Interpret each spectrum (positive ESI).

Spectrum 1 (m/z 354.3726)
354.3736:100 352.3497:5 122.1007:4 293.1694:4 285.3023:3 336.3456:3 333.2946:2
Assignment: Ion formula probably C23H48NO+. This scan alone may not settle the call. Elutes at 571 s.

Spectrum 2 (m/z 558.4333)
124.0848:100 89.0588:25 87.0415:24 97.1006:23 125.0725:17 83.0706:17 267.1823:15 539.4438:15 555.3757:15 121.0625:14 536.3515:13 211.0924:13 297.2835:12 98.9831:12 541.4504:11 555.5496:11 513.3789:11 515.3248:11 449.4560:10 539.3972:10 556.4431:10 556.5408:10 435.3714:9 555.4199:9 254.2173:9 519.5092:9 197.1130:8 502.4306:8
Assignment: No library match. No confident formula. Fragments with one fitting formula: 97.1006 C7H13+, 89.0588 C4H9O2+. Often a marker: 89.0588 (polyethylene glycol unit); isomers are possible. Elutes at 571 s.

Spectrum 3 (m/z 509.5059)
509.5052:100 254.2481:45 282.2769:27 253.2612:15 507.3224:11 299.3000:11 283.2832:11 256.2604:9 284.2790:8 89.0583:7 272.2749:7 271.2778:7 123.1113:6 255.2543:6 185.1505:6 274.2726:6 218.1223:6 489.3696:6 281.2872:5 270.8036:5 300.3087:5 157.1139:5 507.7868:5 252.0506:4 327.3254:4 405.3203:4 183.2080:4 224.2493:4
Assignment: Ion formula probably C32H65N2O2+. This scan alone may not settle the call. Elutes at 581 s.

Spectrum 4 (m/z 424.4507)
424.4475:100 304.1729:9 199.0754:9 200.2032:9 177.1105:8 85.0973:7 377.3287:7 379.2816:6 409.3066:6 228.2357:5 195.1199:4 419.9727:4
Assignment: Ion formula probably C28H58NO+. This scan alone may not settle the call. Elutes at 594 s.

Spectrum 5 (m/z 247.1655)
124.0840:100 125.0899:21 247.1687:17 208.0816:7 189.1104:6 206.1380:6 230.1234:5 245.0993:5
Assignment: Ion formula probably C12H19N6+. This scan alone may not settle the call. Some main peaks are unassigned, so the spectrum may be mixed. Elutes at 602 s.

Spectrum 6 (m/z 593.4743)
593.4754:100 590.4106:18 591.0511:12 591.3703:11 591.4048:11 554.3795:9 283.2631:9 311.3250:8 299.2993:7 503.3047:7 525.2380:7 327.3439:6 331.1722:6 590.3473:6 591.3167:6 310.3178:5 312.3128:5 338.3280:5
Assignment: Ion formula probably C36H65O6+. This scan alone may not settle the call. Elutes at 615 s.

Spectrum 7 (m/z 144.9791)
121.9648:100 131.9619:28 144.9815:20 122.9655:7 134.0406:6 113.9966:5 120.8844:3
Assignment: Reads as inorganic or metal-containing ion. This scan alone may not settle the call. (p = 0.72). Elutes at 618 s.

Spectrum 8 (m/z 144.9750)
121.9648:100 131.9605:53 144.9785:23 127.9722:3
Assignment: Reads as inorganic or metal-containing ion. This scan alone may not settle the call. (p = 0.61). Elutes at 620 s.

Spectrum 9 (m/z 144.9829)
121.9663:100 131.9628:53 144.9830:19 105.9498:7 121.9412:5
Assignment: Ion formula probably C5H2N2NaS+. This scan alone may not settle the call. Some main peaks are unassigned, so the spectrum may be mixed. Elutes at 623 s.

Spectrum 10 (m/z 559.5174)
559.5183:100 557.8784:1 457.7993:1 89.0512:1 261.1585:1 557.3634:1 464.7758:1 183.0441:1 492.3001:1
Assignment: Ion formula probably C34H68N2NaO2+. This ion alone may not settle the call. Elutes at 625 s.

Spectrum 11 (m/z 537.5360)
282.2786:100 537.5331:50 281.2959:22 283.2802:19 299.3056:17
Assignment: [M+H]+ of C34H68N2O2; a weak lead is N-[2-(hexadecanoylamino)ethyl]hexadecanamide, CCCCCCCCCCCCCCCC(=O)NCCNC(=O)CCCCCCCCCCCCCCC or something close to it. Likely class: Fatty Acyls. (p = 0.67). Elutes at 625 s.
Candidates for C34H68N2O2 [M+H]+, with the chance of each: N-[2-(hexadecanoylamino)ethyl]hexadecanamide, CCCCCCCCCCCCCCCC(=O)NCCNC(=O)CCCCCCCCCCCCCCC: 0.67; not listed: 0.33
Peaks: 281.2959: C18H37N2+; 282.2786: C18H36NO+; 299.3056: C18H39N2O+; 537.5331: precursor

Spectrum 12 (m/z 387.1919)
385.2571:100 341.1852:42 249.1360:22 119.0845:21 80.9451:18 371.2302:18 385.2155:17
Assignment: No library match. No confident formula. Losses from the precursor: CH2O2 to 341.1852. Fragments with one fitting formula: 119.0845 C9H11+. Elutes at 630 s.

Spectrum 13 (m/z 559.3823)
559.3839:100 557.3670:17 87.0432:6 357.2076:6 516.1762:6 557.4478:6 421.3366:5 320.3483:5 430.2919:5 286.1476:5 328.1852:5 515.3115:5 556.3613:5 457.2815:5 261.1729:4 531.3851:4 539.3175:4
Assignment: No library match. No confident formula. Losses from the precursor: CO to 531.3851. Fragments with one fitting formula: 87.0432 C4H7O2+. Elutes at 631 s.

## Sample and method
Mass spectrometer: maXis
Study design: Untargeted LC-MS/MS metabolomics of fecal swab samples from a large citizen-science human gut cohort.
Run type: blank
Title: AmericanGut3K dataset
Keywords: Fecal
MassIVE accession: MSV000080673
